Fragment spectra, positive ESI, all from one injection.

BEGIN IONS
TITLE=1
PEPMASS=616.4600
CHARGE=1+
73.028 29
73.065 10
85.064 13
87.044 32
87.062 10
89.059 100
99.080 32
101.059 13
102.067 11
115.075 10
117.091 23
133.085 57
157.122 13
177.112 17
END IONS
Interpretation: Ion C30H66NO11+, likely [M+NH4]+ of C30H62O11; structure open. It comes off at 21.6 min.
Annotated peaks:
  73.028 C3H5O2+
  73.065 C4H9O+
  85.064 C5H9O+
  87.044 C4H7O2+
  89.059 C4H9O2+
  99.080 C6H11O+
  101.059 C5H9O2+
  115.075 C6H11O2+
  117.091 C6H13O2+
  157.122 C9H17O2+
  177.112 C8H17O4+

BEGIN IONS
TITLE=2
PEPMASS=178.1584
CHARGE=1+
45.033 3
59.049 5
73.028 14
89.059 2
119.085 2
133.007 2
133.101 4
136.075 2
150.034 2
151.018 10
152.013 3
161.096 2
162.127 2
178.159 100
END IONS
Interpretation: Ion C12H20N+, likely [M+H]+ of C12H19N; structure open. It comes off at 21.7 min.

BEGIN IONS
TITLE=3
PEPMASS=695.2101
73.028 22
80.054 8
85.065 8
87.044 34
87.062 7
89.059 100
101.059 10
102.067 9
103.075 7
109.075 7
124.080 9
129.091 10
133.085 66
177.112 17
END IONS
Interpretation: Candidate ion formulas, none certain: C39H35O12+ (78% of fragment height). Top candidate: [M+H]+ of C39H34O12. Assuming C39H35O12+: assigned ions: 177.112 C8H17O4+, 129.091 C7H13O2+, 103.075 C5H11O2+, 101.059 C5H9O2+, 89.059 C4H9O2+, 87.044 C4H7O2+, 85.065 C5H9O+, 73.028 C3H5O2+. It comes off at 21.7 min.

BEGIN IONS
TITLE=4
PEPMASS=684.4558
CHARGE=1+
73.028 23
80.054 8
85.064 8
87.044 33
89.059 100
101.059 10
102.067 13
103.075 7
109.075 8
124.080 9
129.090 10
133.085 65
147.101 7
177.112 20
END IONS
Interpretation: Small ions: 147.101 C7H15O3+, 129.090 C7H13O2+, 103.075 C5H11O2+, 101.059 C5H9O2+, 89.059 C4H9O2+, 87.044 C4H7O2+, 85.064 C5H9O+, 73.028 C3H5O2+. Candidate ion formulas, none certain: C37H67NO8P+ (79% of fragment height). It comes off at 21.7 min.

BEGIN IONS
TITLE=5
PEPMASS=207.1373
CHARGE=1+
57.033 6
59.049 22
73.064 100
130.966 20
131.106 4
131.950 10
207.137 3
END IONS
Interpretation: Best ion formula, uncertain: C13H19O2+. It comes off at 21.7 min.
Annotated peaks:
  57.033 C3H5O+
  59.049 C3H7O+
  73.064 C4H9O+
  207.137 C13H19O2+ precursor

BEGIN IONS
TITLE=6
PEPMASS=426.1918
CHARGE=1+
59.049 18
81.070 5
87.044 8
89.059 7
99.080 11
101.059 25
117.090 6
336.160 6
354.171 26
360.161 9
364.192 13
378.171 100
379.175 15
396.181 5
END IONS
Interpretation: Small ions: 117.090 C6H13O2+, 101.059 C5H9O2+, 99.080 C6H11O+, 89.059 C4H9O2+, 87.044 C4H7O2+, 81.070 C6H9+, 59.049 C3H7O+. It comes off at 21.7 min.

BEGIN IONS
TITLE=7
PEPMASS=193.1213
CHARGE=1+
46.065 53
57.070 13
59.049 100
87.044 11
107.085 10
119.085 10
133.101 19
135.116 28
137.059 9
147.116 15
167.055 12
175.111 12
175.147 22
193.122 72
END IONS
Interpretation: Ion C12H17O2+, likely [M+H]+ of C12H16O2; structure open. It comes off at 21.7 min.
Annotated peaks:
  57.070 C4H9+
  59.049 C3H7O+
  87.044 C4H7O2+
  107.085 C8H11+
  119.085 C9H11+
  135.116 C10H15+
  137.059 C8H9O2+
  147.116 C11H15+
  175.111 C12H15O+
  193.122 C12H17O2+ precursor

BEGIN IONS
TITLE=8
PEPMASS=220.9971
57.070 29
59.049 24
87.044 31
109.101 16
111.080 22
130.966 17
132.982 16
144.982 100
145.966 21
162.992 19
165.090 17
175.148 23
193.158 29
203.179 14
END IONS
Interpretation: Losses from the precursor: C2H5NO2 to 145.966. It comes off at 21.7 min.

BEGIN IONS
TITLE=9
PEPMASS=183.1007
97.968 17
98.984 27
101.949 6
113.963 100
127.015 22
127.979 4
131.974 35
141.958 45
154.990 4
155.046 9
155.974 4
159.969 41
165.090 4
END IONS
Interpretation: Best ion formula, uncertain: C10H15O3+. This spectrum alone may not be enough to confirm it. Much of the strong signal is not assigned to this ion. It comes off at 21.7 min.

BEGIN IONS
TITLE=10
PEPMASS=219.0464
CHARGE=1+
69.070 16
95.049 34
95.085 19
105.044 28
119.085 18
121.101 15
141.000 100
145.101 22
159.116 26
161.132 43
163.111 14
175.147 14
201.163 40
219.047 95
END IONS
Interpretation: Diphenylsulfone, O=S(=O)(c1ccccc1)c1ccccc1; C12H10O2S, [M+H]+. No standard was run. It comes off at 21.7 min.

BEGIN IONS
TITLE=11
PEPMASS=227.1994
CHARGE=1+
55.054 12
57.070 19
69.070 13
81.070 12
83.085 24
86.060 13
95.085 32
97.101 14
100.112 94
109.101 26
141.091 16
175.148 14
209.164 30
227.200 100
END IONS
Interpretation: Ion C14H27O2+, likely [M+H]+ of C14H26O2; structure open. It comes off at 21.7 min.
Annotated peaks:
  55.054 C4H7+
  57.070 C4H9+
  69.070 C5H9+
  81.070 C6H9+
  83.085 C6H11+
  95.085 C7H11+
  97.101 C7H13+
  109.101 C8H13+
  141.091 C8H13O2+
  175.148 C13H19+
  227.200 C14H27O2+ precursor

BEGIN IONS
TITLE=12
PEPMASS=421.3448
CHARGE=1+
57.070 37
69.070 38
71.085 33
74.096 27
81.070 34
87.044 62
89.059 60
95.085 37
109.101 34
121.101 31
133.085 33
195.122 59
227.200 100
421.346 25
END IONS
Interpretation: Best ion formula, uncertain: C30H45O+. Another ion of the same compound would help confirm this. It comes off at 21.7 min.
Annotated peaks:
  57.070 C4H9+
  69.070 C5H9+
  71.085 C5H11+
  81.070 C6H9+
  95.085 C7H11+
  109.101 C8H13+
  121.101 C9H13+
  421.346 C30H45O+ precursor

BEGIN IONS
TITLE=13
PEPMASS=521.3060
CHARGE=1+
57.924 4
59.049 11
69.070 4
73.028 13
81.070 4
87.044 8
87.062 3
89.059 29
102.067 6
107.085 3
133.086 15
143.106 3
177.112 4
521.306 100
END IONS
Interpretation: Small ions: 143.106 C8H15O2+, 107.085 C8H11+, 89.059 C4H9O2+, 87.044 C4H7O2+, 81.070 C6H9+, 73.028 C3H5O2+, 69.070 C5H9+, 59.049 C3H7O+. Candidate ion formulas, none certain: C25H49N2O5S2+ (82% of fragment height). It comes off at 21.7 min.

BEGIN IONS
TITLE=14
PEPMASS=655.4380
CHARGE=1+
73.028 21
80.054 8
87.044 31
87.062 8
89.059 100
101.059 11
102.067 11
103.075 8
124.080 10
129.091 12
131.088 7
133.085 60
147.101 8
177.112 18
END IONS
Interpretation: Small ions: 147.101 C7H15O3+, 129.091 C7H13O2+, 103.075 C5H11O2+, 101.059 C5H9O2+, 89.059 C4H9O2+, 87.044 C4H7O2+, 73.028 C3H5O2+. Candidate ion formulas, none certain: C36H63O10+ (78% of fragment height). It comes off at 21.7 min.

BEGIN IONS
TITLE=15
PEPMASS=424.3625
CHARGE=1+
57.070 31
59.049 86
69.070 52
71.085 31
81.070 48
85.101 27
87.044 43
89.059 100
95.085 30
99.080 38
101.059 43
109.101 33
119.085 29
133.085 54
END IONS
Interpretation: Small ions: 119.085 C9H11+, 109.101 C8H13+, 101.059 C5H9O2+, 99.080 C6H11O+, 95.085 C7H11+, 89.059 C4H9O2+, 87.044 C4H7O2+, 85.101 C6H13+, 81.070 C6H9+, 71.085 C5H11+, 69.070 C5H9+, 59.049 C3H7O+, 57.070 C4H9+. It comes off at 21.7 min.

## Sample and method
Sample origin: Archangium primigenium
MS platform: Orbitrap Fusion
Method: Orbitrap Fusion
Title: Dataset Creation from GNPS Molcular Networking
